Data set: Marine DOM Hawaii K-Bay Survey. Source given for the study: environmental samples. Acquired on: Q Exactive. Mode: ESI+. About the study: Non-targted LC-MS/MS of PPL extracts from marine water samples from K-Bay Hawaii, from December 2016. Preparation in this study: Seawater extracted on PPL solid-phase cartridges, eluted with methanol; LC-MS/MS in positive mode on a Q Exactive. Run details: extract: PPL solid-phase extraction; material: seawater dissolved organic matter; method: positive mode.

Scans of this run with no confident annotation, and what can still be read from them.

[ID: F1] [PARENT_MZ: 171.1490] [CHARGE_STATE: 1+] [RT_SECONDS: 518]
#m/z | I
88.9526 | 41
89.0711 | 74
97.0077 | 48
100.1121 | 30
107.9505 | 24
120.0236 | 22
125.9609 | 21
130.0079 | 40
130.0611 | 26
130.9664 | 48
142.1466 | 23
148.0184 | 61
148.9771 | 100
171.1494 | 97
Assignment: The ion is C9H19N2O+. This scan alone may not settle the call. Some main peaks are unassigned, so the spectrum may be mixed.

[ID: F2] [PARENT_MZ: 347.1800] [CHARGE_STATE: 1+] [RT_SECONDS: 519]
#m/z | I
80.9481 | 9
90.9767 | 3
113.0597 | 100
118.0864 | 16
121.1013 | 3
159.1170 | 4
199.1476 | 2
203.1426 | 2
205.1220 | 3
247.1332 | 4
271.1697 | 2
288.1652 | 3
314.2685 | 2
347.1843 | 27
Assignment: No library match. Ranked ion formulas (unconfirmed): C15H27N2O7+ (score 0.16, explains 53%). Low-mass fragments fit 118.0864 C5H12NO2+.

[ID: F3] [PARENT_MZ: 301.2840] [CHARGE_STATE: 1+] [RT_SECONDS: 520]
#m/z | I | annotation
183.1743 | 2 | 
240.2322 | 100 | C15H30NO+ loss of C2H7NO
241.2355 | 25 | 
301.2843 | 11 | precursor
Assignment: Likely lauramidopropyl dimethylamine oxide, CCCCCCCCCCCC(=O)NCCC[N+](C)(C)[O-] or a close isomer (C17H36N2O2, [M+H]+).
Ranked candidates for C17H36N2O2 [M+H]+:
- 0.76 lauramidopropyl dimethylamine oxide, CCCCCCCCCCCC(=O)NCCC[N+](C)(C)[O-]
- 0.24 other

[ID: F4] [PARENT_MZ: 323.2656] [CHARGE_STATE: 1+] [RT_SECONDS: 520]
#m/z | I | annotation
87.0438 | 5 | C4H7O2+
232.9286 | 6 | 
262.2139 | 100 | C15H29NNaO+ loss of C2H7NO
263.2165 | 23 | 
264.2297 | 3 | 
308.2434 | 4 | 
319.1424 | 2 | 
323.2668 | 38 | precursor
Assignment: Likely lauramidopropyl dimethylamine oxide, CCCCCCCCCCCC(=O)NCCC[N+](C)(C)[O-] or a close isomer (C17H36N2O2, [M+Na]+). Class: Fatty Acyls. Another ion of the same compound would help confirm this.

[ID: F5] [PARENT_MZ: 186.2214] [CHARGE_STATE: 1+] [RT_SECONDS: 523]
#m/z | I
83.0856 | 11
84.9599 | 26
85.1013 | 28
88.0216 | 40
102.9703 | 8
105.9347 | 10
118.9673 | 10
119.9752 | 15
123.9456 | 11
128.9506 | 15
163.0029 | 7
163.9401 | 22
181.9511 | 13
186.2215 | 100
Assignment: The ion is C12H28N+. This scan alone may not settle the call.

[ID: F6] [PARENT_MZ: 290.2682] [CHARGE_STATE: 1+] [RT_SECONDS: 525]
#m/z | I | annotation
86.0601 | 1 | 
88.0758 | 8 | C4H10NO+
90.9768 | 1 | 
118.0863 | 4 | C5H12NO2+
122.0811 | 8 | C4H12NO3+
242.2478 | 39 | C15H32NO+ loss of CH4O2
243.2511 | 9 | 
254.2479 | 1 | 
272.2578 | 2 | C16H34NO2+ loss of H2O
290.2685 | 100 | precursor
Assignment: Ion C16H36NO3+, likely [M+H]+ of C16H35NO3; structure open. Class: Organonitrogen compounds.
Ranked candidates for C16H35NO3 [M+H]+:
- 0.46 N,N-bis(2-hydroxyethyl)dodecan-1-amine oxide, CCCCCCCCCCCC[N+]([O-])(CCO)CCO
- 0.54 other

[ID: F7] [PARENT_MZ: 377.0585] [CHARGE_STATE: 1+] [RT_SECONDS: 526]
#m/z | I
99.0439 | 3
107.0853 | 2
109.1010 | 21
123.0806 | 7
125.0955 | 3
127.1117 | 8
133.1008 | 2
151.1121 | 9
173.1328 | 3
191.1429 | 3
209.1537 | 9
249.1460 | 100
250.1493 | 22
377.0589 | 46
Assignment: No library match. Formula: undetermined. Low-mass fragments fit 151.1121 C10H15O+, 109.1010 C8H13+.

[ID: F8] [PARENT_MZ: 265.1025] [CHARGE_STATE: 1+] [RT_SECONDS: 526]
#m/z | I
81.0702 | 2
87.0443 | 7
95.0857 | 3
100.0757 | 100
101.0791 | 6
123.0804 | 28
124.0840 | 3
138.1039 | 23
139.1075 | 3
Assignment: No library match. Ranked ion formulas (unconfirmed): C9H17N2O7+ (score 0.41, explains 71%). Low-mass fragments fit 87.0443 C4H7O2+.

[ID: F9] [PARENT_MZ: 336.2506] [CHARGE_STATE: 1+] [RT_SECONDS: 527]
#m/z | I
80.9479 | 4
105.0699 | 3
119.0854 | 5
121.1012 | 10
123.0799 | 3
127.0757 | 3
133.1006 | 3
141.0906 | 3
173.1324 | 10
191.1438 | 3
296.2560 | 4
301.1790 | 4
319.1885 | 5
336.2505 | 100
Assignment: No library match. Formula: undetermined. Low-mass fragments fit 133.1006 C10H13+, 127.0757 C7H11O2+, 121.1012 C9H13+, 119.0854 C9H11+, 105.0699 C8H9+.

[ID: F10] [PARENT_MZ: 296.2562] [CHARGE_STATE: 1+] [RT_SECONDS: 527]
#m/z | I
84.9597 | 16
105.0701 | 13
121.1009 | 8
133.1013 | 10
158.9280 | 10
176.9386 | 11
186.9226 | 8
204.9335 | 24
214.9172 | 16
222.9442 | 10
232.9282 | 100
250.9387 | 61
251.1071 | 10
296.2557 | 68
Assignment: Reads as inorganic or metal-containing ion.

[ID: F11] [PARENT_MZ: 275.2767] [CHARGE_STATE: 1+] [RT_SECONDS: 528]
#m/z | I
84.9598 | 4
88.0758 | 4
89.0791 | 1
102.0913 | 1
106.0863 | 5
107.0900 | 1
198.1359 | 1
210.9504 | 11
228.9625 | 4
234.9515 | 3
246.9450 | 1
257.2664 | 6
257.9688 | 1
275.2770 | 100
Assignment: Tentative composition C16H36NO2+. The selected precursor is its M+1 isotope peak.

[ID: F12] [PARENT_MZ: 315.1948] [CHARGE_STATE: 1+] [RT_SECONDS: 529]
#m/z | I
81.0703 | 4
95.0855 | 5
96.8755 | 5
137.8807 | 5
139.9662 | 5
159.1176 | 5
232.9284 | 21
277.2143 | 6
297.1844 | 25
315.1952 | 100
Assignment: The ion is C20H27O3+.

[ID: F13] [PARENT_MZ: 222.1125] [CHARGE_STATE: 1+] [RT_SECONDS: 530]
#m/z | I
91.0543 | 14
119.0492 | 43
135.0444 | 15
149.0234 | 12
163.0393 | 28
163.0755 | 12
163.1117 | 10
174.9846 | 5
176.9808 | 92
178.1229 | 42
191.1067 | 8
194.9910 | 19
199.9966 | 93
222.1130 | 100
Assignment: Tentative composition C12H16NO3+. This scan alone may not settle the call.

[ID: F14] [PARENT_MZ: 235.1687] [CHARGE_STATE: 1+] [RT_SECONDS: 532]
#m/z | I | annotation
84.9599 | 17 | 
105.0699 | 6 | C8H9+
133.1007 | 6 | C10H13+
137.0965 | 13 | C9H13O+ loss of C6H10O
152.9478 | 6 | 
161.0961 | 21 | C11H13O+ loss of C4H10O
170.9583 | 17 | 
177.0541 | 28 | 
179.1068 | 100 | C11H15O2+ loss of C4H8
180.1097 | 12 | 
212.9462 | 11 | 
212.9647 | 37 | 
230.9570 | 6 | 
235.1692 | 69 | precursor
Assignment: Ion C15H23O2+, likely [M+H]+ of C15H22O2; structure open. This scan alone may not settle the call.

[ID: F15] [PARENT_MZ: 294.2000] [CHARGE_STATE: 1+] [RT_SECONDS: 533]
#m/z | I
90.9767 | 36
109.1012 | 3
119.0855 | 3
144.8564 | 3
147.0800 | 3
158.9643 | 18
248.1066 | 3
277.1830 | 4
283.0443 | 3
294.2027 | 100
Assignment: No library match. Formula: undetermined. Low-mass fragments fit 119.0855 C9H11+, 109.1012 C8H13+.

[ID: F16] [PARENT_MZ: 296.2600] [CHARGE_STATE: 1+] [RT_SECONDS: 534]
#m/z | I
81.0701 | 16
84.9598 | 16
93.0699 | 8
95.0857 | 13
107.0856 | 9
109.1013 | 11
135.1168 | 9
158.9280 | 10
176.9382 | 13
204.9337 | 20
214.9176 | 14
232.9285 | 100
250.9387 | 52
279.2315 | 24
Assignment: Reads as inorganic or metal-containing ion.

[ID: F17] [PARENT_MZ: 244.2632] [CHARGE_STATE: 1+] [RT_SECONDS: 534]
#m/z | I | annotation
76.0758 | 3 | C3H10NO+
107.9669 | 1 | 
226.2526 | 2 | C15H32N+ loss of H2O
244.2635 | 100 | precursor
Assignment: Ion C15H34NO+, likely [M+H]+ of C15H33NO; structure open.
Ranked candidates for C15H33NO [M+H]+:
- 0.28 2-[dodecyl(methyl)amino]ethanol, CCCCCCCCCCCCN(C)CCO
- 0.11 laurixamine, CCCCCCCCCCCCOCCCN
- 0.61 other

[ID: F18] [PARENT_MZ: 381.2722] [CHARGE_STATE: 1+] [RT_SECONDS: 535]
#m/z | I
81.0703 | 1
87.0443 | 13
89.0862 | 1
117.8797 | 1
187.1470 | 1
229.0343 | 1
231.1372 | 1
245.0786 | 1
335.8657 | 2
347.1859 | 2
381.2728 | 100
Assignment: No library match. Ranked ion formulas (unconfirmed): C21H37N2O4+ (score 0.08, explains 42%). Low-mass fragments fit 87.0443 C4H7O2+, 81.0703 C6H9+.

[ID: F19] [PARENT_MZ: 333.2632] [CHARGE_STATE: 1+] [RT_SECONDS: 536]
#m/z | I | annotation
81.0701 | 73 | C6H9+
85.0649 | 20 | C5H9O+
85.1014 | 24 | C6H13+
93.0701 | 20 | C7H9+
95.0856 | 61 | C7H11+
109.1014 | 44 | C8H13+
113.0962 | 30 | C7H13O+
121.1013 | 24 | C9H13+
123.1167 | 26 | C9H15+
127.1118 | 32 | C8H15O+
133.1013 | 22 | C10H13+
135.1169 | 38 | C10H15+
279.2318 | 100 | C18H31O2+ loss of 3 H2O
280.2355 | 25 | 
Assignment: Ion C18H37O5+, likely [M+H]+ of C18H36O5; structure open. Class: Fatty Acyls.
Ranked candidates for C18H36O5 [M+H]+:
- 0.09 9,11,12-trihydroxyoctadecanoic acid, CCCCCCC(O)C(O)CC(O)CCCCCCCC(=O)O
- 0.06 10,11,12-trihydroxyoctadecanoic acid, CCCCCCC(O)C(O)C(O)CCCCCCCCC(=O)O
- 0.05 9,10,12-trihydroxyoctadecanoic acid, CCCCCCC(O)CC(O)C(O)CCCCCCCC(=O)O
- 0.80 other

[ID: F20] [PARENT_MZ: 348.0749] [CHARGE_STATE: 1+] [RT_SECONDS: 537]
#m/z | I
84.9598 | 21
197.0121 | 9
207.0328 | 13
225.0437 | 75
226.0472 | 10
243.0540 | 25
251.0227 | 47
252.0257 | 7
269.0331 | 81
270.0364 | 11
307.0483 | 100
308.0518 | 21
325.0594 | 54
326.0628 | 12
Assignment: Reads as metal adduct ion.

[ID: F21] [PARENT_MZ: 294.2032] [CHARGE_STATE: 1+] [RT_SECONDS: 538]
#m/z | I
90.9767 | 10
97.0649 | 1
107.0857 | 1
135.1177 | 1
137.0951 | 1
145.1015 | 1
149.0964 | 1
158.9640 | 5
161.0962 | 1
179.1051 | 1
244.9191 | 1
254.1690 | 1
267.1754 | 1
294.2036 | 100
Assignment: The ion is C15H29NNaO3+. Another ion of the same compound would help confirm this.

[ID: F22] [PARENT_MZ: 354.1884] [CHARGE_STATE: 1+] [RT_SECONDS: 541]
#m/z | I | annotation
90.9767 | 5 | 
100.9205 | 3 | 
107.0860 | 5 | C8H11+
108.0924 | 3 | 
124.0872 | 4 | 
126.1010 | 3 | 
139.8440 | 3 | 
148.9685 | 3 | 
178.0488 | 4 | C9H8NO3+
181.1241 | 3 | 
230.1402 | 5 | 
238.1048 | 7 | C10H17NNaO4+
267.1204 | 36 | C12H20NaO5+ loss of C4H9NO
354.1899 | 100 | precursor
Assignment: Ion C16H29NNaO6+, likely [M+Na]+ of C16H29NO6; structure open. This scan alone may not settle the call.

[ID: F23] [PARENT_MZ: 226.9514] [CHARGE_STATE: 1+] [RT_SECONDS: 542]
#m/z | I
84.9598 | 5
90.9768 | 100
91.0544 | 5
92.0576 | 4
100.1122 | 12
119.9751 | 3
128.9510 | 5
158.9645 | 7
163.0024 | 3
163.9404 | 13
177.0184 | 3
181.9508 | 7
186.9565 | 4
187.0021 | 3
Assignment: Reads as inorganic or metal-containing ion.

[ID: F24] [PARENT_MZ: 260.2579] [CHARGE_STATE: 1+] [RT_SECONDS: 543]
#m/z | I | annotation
88.0758 | 4 | C4H10NO+
90.9767 | 9 | 
92.0706 | 12 | C3H10NO2+
109.0696 | 2 | 
119.0856 | 2 | 
149.0234 | 4 | 
201.1268 | 2 | 
205.1227 | 3 | 
212.2372 | 44 | C14H30N+ loss of CH4O2
213.2410 | 10 | 
237.9079 | 6 | 
242.2471 | 3 | C15H32NO+ loss of H2O
243.1380 | 3 | 
260.2585 | 100 | precursor
Assignment: Tentative composition C15H34NO2+. This scan alone may not settle the call.
Ranked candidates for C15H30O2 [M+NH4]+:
- 0.23 Pentadecanoic acid, CCCCCCCCCCCCCCC(=O)O
- 0.07 Methyl tetradecanoate, CCCCCCCCCCCCCC(=O)OC
- 0.70 other

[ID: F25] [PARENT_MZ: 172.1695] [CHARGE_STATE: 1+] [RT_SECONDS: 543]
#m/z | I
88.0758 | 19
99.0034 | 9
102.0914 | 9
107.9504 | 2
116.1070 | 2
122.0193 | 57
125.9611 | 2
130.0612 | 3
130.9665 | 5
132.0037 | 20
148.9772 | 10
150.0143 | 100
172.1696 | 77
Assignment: Ion C10H22NO+, likely [M+H]+ of C10H21NO; structure open. Some main peaks are unassigned, so the spectrum may be mixed.

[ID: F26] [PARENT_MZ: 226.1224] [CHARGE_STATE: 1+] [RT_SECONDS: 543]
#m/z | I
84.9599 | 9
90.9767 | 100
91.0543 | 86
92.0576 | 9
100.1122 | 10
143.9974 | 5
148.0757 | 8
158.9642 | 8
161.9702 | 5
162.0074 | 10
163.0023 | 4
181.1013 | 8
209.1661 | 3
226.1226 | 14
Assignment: Tentative composition C15H16NO+. Some main peaks are unassigned, so the spectrum may be mixed.

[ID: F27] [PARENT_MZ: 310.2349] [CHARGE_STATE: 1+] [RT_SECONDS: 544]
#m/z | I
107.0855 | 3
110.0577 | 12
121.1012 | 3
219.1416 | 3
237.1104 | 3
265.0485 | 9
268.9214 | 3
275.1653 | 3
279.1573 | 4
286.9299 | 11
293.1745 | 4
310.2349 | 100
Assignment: Tentative composition C16H33NNaO3+. This scan alone may not settle the call.

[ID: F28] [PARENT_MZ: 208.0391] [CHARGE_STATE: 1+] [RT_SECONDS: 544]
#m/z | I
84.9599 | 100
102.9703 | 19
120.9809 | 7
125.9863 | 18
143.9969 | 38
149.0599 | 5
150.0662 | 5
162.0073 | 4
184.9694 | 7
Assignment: Reads as calcium adduct ion (CaC7H10N3O2+).

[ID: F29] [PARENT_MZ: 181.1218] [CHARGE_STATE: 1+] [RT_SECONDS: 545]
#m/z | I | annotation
83.0857 | 25 | C6H11+ loss of C5H6O2
93.0699 | 16 | C7H9+ loss of C4H8O2
95.0855 | 17 | C7H11+ loss of C4H6O2
107.0854 | 25 | C8H11+ loss of C3H6O2
112.9667 | 24 | 
116.9721 | 48 | 
121.1016 | 28 | C9H13+ loss of C2H4O2
123.0806 | 27 | C8H11O+ loss of C3H6O
135.1168 | 65 | C10H15+ loss of CH2O2
139.9882 | 36 | 
140.0684 | 63 | 
163.1117 | 23 | C11H15O+ loss of H2O
176.9811 | 31 | 
181.1223 | 100 | precursor
Assignment: Ion C11H17O2+, likely [M+H]+ of C11H16O2; structure open.
